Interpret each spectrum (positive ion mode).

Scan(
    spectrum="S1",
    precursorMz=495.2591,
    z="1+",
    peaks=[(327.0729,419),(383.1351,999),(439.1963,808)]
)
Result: Losses from the precursor: C4H8 to 439.1963. Ranked ion formulas (unconfirmed): C26H39O9+ (92% of fragment height). Assuming C26H39O9+: fragment formulas: 439.1963 C22H31O9+, 383.1351 C18H23O9+, 327.0729 C14H15O9+. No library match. Elutes at 47.6 min.

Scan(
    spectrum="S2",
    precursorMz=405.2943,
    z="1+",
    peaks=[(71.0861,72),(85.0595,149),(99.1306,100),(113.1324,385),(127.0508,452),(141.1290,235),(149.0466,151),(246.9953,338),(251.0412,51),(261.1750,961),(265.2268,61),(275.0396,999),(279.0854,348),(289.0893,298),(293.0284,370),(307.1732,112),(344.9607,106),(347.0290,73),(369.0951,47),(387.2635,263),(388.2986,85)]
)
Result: Fragments with one fitting formula: 113.1324 C8H17+, 71.0861 C5H11+. Formula: undetermined. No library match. Elutes at 35.7 min.

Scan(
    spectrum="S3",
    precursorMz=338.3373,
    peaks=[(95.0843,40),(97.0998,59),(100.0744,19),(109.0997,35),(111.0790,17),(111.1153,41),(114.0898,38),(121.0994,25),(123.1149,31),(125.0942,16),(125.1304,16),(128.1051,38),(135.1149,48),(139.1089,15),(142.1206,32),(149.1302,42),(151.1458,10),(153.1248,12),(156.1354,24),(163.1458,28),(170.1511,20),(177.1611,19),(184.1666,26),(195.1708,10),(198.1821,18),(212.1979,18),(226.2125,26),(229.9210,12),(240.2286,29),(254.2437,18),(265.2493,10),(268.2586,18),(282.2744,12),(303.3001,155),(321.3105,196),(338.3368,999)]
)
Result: Losses from the precursor: NH3 to 321.3105, H2O + NH3 to 303.3001. Formula: undetermined. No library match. Elutes at 42.3 min.

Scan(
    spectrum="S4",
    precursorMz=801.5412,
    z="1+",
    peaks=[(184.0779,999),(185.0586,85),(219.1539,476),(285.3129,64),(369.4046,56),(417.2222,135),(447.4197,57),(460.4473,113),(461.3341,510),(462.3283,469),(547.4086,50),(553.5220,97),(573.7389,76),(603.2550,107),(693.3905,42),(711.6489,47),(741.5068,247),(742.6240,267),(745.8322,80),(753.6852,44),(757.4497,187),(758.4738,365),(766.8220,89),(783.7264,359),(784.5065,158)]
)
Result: Best ion formula, uncertain: C42H78N2O10P+. Much of the strong signal is not assigned to this ion. Elutes at 48.3 min.

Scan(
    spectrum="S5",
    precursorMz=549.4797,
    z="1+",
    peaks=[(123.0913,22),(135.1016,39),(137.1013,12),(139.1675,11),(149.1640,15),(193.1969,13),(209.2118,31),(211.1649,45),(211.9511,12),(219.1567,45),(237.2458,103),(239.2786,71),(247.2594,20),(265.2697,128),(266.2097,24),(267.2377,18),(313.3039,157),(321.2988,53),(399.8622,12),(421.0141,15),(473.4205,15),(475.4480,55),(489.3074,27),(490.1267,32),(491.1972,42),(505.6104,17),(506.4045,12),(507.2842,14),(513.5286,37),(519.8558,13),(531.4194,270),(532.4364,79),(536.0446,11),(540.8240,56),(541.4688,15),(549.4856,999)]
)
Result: Fragments with one fitting formula: 135.1016 C6H15O3+, 123.0913 C7H11N2+. Formula: undetermined. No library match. Elutes at 44.5 min.

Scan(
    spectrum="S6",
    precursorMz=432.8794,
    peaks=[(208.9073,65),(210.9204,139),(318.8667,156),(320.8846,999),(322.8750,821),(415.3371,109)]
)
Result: Likely inorganic or metal-containing ion. Estimated probability 0.80. Elutes at 36.3 min.

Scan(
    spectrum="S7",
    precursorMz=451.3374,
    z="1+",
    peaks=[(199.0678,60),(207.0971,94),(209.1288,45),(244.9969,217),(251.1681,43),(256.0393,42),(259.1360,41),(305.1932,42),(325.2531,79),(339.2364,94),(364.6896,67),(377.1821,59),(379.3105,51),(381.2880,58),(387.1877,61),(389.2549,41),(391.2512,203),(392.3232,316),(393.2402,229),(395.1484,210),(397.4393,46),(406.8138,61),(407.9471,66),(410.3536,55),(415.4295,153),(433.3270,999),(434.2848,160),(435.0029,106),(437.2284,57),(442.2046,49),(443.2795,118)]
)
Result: Losses from the precursor: H2O to 433.3270. Ranked ion formulas (unconfirmed): C22H47N2O7+ (35% of fragment height). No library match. Elutes at 33.0 min.

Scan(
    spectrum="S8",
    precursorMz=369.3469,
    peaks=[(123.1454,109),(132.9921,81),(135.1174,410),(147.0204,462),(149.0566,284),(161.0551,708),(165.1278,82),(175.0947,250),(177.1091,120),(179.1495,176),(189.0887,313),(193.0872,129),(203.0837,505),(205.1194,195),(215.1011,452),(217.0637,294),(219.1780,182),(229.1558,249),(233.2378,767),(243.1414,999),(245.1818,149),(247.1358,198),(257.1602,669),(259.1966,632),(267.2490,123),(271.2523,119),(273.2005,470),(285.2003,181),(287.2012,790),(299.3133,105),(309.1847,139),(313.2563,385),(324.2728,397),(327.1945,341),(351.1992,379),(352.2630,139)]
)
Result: Fragments with one fitting formula: 165.1278 C11H17O+, 135.1174 C10H15+. Formula: undetermined. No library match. Elutes at 35.2 min.

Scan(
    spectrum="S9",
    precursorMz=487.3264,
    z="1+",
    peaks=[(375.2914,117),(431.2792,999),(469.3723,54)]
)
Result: Ranked ion formulas (unconfirmed): C26H47O8+ (58% of fragment height). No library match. Elutes at 41.4 min.

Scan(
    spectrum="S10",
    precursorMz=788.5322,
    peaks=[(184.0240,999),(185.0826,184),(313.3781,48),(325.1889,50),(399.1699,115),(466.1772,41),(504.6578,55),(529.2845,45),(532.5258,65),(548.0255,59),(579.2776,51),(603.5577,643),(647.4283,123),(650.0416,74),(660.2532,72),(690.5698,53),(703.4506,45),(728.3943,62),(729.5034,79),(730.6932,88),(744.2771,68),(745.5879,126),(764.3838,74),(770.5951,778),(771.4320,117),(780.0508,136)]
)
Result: Best ion formula, uncertain: C45H74NO10+. Elutes at 42.8 min.

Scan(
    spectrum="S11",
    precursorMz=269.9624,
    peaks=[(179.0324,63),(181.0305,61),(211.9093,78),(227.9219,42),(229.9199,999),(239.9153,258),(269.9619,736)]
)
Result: Likely inorganic or metal-containing ion. Estimated probability 0.80. Elutes at 36.3 min.

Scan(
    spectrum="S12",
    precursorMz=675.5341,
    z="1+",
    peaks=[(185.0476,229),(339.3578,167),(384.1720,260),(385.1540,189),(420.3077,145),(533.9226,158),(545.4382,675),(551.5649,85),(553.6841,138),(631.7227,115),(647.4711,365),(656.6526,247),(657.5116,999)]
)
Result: Best ion formula, uncertain: C43H72NaO4+. This ion alone may not settle the call. Elutes at 47.2 min.

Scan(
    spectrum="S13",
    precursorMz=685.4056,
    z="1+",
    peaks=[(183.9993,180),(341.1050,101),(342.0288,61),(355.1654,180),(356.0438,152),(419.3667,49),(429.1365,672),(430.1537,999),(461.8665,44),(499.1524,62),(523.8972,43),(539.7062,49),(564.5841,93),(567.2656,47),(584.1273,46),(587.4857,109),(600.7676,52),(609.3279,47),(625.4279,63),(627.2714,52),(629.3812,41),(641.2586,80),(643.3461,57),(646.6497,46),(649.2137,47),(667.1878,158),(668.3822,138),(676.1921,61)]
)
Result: Formula: undetermined. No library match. Elutes at 39.4 min.

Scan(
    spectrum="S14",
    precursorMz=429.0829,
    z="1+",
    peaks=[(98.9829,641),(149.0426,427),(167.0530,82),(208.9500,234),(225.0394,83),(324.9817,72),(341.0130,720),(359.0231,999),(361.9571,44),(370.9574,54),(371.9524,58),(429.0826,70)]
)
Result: Likely magnesium adduct ion: MgC18H19N3O6S+. Estimated probability 0.51. Elutes at 29.6 min.

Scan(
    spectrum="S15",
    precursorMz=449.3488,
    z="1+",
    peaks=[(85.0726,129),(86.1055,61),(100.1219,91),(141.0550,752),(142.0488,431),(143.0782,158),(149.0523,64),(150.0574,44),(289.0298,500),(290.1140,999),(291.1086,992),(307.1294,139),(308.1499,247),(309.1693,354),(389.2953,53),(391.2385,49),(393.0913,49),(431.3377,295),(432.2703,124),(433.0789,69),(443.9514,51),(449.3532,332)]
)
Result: Losses from the precursor: H2O to 431.3377. Fragments with one fitting formula: 141.0550 C7H9O3+. Formula: undetermined. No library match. Elutes at 47.8 min.

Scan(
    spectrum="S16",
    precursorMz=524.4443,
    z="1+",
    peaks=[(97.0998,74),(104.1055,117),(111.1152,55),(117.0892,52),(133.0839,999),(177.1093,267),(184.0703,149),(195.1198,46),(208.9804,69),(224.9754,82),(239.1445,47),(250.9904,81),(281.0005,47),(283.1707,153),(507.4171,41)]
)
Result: Ranked ion formulas (unconfirmed): C30H58N3O4+ (34% of fragment height). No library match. Elutes at 29.0 min.

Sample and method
Source: Homo sapiens
Mass spectrometer: LTQ Orbitrap Velos
Preparation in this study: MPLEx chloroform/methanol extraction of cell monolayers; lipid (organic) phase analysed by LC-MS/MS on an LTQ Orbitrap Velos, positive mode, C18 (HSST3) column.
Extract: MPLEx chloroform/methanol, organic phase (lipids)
Strain: Calu-3
Method: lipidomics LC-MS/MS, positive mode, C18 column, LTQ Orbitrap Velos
Material: cultured lung cells, lipid extract
Treatment: pandemic H1N1 influenza virus (Cal04)
Time: 48 h
Project: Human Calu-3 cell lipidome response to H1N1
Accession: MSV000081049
